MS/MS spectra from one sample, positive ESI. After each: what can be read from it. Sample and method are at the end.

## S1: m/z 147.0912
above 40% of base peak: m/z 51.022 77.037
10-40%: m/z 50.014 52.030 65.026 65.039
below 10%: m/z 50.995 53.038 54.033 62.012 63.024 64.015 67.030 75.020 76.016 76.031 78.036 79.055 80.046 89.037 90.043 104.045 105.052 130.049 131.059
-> Likely Dimethylbenzimidazole, Cc1cc2nc[nH]c2cc1C (C9H10N2, [M+H]+). Estimated probability 0.71. tR 1.2 min.
Candidates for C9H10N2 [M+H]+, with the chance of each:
  71% Dimethylbenzimidazole, Cc1cc2nc[nH]c2cc1C
  29% something else
Peaks:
  51.022: C4H3+ (C5H8N2 lost)
  53.038: C4H5+ (C5H6N2 lost)
  54.033: C3H4N+ (C6H7N lost)
  65.039: C5H5+ (C4H6N2 lost)
  67.030: C3H3N2+ (C6H8 lost)
  77.037: C6H5+ phenyl
  79.055: C6H7+ (C3H4N2 lost)
  89.037: C7H5+ (C2H6N2 lost)
  131.059: C8H7N2+ (CH4 lost)

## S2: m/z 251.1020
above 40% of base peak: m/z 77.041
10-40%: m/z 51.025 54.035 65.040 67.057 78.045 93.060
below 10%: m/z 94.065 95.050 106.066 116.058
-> Composition C12H15N2O4+; not identified further. This ion alone may not settle the call. Some main peaks are unassigned, so the spectrum may be mixed. tR 1.3 min.

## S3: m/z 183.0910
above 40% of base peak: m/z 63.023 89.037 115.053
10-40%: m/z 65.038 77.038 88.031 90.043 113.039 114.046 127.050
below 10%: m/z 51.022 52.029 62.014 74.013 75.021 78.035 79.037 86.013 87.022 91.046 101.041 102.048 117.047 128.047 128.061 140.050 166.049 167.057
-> Tentatively Harman, Cc1nccc2c1[nH]c1ccccc12 (C12H10N2, [M+H]+). Estimated probability 0.53. tR 1.2 min.
Candidates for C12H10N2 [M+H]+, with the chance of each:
  53% Harman, Cc1nccc2c1[nH]c1ccccc12
  3% Marinoquinoline A, Cc1nc2ccccc2c2cc[nH]c12
  44% something else
Peaks:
  51.022: C4H3+
  63.023: C5H3+
  65.038: C5H5+
  77.038: C6H5+
  89.037: C7H5+ (C5H6N2 lost)
  113.039: C9H5+ (C3H6N2 lost)
  115.053: C9H7+ (C3H4N2 lost)
  140.050: C10H6N+ (C2H5N lost)

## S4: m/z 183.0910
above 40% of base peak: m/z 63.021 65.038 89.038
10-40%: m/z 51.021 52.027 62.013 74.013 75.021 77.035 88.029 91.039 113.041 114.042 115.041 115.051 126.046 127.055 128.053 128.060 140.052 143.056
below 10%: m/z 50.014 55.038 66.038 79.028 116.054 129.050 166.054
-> Tentatively Harman, Cc1nccc2c1[nH]c1ccccc12 (C12H10N2, [M+H]+). Estimated probability 0.52. tR 1.2 min.
Candidates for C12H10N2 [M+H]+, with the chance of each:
  52% Harman, Cc1nccc2c1[nH]c1ccccc12
  3% Marinoquinoline A, Cc1nc2ccccc2c2cc[nH]c12
  45% something else
Peaks:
  51.021: C4H3+
  63.021: C5H3+
  65.038: C5H5+
  79.028: C4H3N2+
  89.038: C7H5+ (C5H6N2 lost)
  127.055: C10H7+ (C2H4N2 lost)

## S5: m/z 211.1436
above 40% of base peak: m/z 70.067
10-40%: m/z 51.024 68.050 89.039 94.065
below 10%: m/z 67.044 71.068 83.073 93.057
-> Likely formula C11H18N2O2 ([M+H]+, ion C11H19N2O2+). Some main peaks are unassigned, so the spectrum may be mixed. tR 1.3 min.

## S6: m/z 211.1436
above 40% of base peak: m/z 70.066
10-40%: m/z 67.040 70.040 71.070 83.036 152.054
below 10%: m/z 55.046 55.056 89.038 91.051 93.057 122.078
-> Likely formula C11H18N2O2 ([M+H]+, ion C11H19N2O2+). Estimated probability 0.88. tR 1.3 min.
Candidates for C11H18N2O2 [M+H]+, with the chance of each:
  21% Cyclo(proline-leucine), CC(C)CC1NC(=O)C2CCCN2C1=O
  79% something else
Peaks:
  70.066: C4H8N+
  89.038: C7H5+
  91.051: C2H7N2O2+

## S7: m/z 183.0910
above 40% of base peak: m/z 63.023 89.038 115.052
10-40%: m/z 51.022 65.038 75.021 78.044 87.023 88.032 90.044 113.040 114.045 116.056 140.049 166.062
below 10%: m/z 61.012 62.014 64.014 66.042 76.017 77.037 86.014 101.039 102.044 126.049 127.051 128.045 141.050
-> Tentatively Harman, Cc1nccc2c1[nH]c1ccccc12 (C12H10N2, [M+H]+). Estimated probability 0.53. tR 1.2 min.
Candidates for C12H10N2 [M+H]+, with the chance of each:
  53% Harman, Cc1nccc2c1[nH]c1ccccc12
  3% Marinoquinoline A, Cc1nc2ccccc2c2cc[nH]c12
  44% something else
Peaks:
  51.022: C4H3+
  63.023: C5H3+
  65.038: C5H5+
  77.037: C6H5+
  89.038: C7H5+ (C5H6N2 lost)
  101.039: C8H5+ (C4H6N2 lost)
  113.040: C9H5+ (C3H6N2 lost)
  115.052: C9H7+ (C3H4N2 lost)
  140.049: C10H6N+ (C2H5N lost)

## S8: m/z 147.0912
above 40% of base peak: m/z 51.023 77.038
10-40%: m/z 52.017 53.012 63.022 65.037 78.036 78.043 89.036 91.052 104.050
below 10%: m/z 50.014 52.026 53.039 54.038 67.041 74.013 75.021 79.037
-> Likely Dimethylbenzimidazole, Cc1cc2nc[nH]c2cc1C (C9H10N2, [M+H]+). Estimated probability 0.71. tR 1.2 min.
Candidates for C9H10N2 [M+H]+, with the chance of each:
  71% Dimethylbenzimidazole, Cc1cc2nc[nH]c2cc1C
  29% something else
Peaks:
  51.023: C4H3+ (C5H8N2 lost)
  52.017: C3H2N+ (C6H9N lost)
  53.012: C2HN2+ (C7H10 lost)
  53.039: C4H5+ (C5H6N2 lost)
  63.022: C5H3+ (C4H8N2 lost)
  77.038: C6H5+ phenyl
  104.050: C7H6N+ (C2H5N lost)

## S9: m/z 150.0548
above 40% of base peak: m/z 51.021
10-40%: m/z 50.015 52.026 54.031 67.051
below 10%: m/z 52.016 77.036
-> Ranked ion formulas (unconfirmed): C8H8NO2+, score 0.90. If C8H8NO2+: assigned ions: 52.016 C3H2N+, 51.021 C4H3+. tR 1.2 min.

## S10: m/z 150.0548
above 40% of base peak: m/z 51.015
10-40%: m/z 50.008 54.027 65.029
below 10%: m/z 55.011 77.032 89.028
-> Best ion formula, uncertain: C8H8NO2+. Some main peaks are unassigned, so the spectrum may be mixed. tR 1.2 min.

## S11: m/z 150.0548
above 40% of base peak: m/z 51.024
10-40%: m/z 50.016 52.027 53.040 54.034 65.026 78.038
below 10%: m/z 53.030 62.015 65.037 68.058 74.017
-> Composition C8H8NO2+; not identified further. This scan alone may not settle the call. Some main peaks are unassigned, so the spectrum may be mixed. tR 1.3 min.

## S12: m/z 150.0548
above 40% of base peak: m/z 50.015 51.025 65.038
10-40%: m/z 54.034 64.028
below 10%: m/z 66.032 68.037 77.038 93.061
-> Likely formula C8H7NO2 ([M+H]+, ion C8H8NO2+). Estimated probability 0.95. tR 1.3 min.
Peaks:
  54.034: C3H4N+ (C5H4O2 lost)
  65.038: C5H5+ (C3H3NO2 lost)
  66.032: C4H4N+ (C4H4O2 lost)
  77.038: C6H5+ (C2H3NO2 lost)

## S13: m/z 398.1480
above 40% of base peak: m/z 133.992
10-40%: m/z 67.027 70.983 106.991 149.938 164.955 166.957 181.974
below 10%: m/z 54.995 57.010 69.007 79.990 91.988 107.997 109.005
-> Likely formula C16H23N5O5S ([M+H]+, ion C16H24N5O5S+). Class: Purine nucleosides. This scan alone may not settle the call. Estimated probability 0.77. tR 1.3 min.
Candidates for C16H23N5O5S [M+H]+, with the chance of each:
  10% 2-Methylthioribosyl-trans-zeatin, CSc1nc(NCC=C(C)CO)c2ncn(C3OC(CO)C(O)C3O)c2n1
  3% C=C(C)CC(O)Nc1nc(SC)nc2c1ncn2C1OC(CO)C(O)C1O
  87% something else
Peaks:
  67.027: C3H3N2+
  69.007: C2HN2O+

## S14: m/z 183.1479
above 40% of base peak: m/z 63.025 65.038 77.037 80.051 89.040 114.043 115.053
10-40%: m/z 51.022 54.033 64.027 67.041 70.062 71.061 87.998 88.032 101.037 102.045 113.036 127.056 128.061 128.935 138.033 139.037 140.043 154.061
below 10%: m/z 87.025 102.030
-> Best ion formula, uncertain: C10H19N2O+. This scan alone may not settle the call. Some main peaks are unassigned, so the spectrum may be mixed. tR 1.2 min.

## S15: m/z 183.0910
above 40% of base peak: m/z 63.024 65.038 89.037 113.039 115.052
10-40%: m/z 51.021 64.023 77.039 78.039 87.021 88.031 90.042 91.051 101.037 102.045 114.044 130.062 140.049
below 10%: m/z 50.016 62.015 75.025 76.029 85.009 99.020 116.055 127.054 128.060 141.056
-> Tentatively Harman, Cc1nccc2c1[nH]c1ccccc12 (C12H10N2, [M+H]+). Estimated probability 0.53. tR 1.2 min.
Candidates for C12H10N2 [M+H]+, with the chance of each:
  53% Harman, Cc1nccc2c1[nH]c1ccccc12
  3% Marinoquinoline A, Cc1nc2ccccc2c2cc[nH]c12
  44% something else
Peaks:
  51.021: C4H3+
  63.024: C5H3+
  65.038: C5H5+
  77.039: C6H5+
  89.037: C7H5+ (C5H6N2 lost)
  101.037: C8H5+ (C4H6N2 lost)
  113.039: C9H5+ (C3H6N2 lost)
  115.052: C9H7+ (C3H4N2 lost)
  127.054: C10H7+ (C2H4N2 lost)
  140.049: C10H6N+ (C2H5N lost)

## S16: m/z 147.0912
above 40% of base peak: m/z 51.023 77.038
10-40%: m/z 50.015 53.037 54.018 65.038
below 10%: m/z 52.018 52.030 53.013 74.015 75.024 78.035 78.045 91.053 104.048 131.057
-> Likely Dimethylbenzimidazole, Cc1cc2nc[nH]c2cc1C (C9H10N2, [M+H]+). Estimated probability 0.71. tR 1.2 min.
Candidates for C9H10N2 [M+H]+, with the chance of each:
  71% Dimethylbenzimidazole, Cc1cc2nc[nH]c2cc1C
  29% something else
Peaks:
  51.023: C4H3+ (C5H8N2 lost)
  53.013: C2HN2+ (C7H10 lost)
  53.037: C4H5+ (C5H6N2 lost)
  65.038: C5H5+ (C4H6N2 lost)
  77.038: C6H5+ phenyl
  78.035: C5H4N+ (C4H7N lost)
  91.053: C7H7+ (C2H4N2 lost)
  104.048: C7H6N+ (C2H5N lost)

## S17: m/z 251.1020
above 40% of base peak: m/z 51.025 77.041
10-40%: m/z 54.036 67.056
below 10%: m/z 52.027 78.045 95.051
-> Best ion formula, uncertain: C12H15N2O4+. This ion alone may not settle the call. Some main peaks are unassigned, so the spectrum may be mixed. tR 1.3 min.

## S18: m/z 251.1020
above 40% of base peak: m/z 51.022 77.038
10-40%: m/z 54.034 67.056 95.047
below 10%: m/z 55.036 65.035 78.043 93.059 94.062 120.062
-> Likely formula C12H14N2O4 ([M+H]+, ion C12H15N2O4+). Estimated probability 0.73. tR 1.3 min.
Peaks:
  51.022: C4H3+
  54.034: C3H4N+
  67.056: C5H7+
  77.038: C6H5+

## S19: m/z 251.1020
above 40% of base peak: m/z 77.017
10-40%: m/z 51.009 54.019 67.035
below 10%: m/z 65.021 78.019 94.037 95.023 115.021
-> Composition C12H15N2O4+; not identified further. This scan alone may not settle the call. Some main peaks are unassigned, so the spectrum may be mixed. tR 1.3 min.

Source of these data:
Organism: Antarctic bacteria
MS platform: Agilent QTOF
Preparation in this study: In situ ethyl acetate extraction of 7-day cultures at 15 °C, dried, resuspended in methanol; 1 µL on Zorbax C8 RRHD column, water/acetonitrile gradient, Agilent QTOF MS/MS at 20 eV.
Medium: IMA
Title: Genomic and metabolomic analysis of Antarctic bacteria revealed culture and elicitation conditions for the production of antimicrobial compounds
